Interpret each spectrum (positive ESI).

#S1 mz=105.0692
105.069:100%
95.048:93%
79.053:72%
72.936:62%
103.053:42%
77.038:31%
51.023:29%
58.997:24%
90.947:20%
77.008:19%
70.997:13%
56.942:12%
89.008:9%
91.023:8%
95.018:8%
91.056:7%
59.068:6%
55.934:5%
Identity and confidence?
Best ion formula, uncertain: C8H9+. Retention time: 711 s.

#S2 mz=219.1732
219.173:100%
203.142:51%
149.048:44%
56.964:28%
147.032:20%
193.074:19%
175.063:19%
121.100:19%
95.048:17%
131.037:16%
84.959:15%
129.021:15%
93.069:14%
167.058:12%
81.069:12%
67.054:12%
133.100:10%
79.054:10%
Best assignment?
Best ion formula, uncertain: C15H23O+. Retention time: 711 s.

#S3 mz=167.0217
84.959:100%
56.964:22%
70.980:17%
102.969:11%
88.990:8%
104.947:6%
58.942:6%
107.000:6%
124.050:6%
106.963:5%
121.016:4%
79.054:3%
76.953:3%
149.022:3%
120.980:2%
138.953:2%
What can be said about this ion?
Reads as inorganic or metal-containing ion. Estimated probability 0.80. Retention time: 711 s.

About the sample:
Source: Homo sapiens
Mass spectrometer: Orbitrap Fusion Lumos
Method: C18 HSS T3, positive mode
Extract: cold ethanol protein precipitation
Material: plasma (NIST SRM 1950)
Dataset: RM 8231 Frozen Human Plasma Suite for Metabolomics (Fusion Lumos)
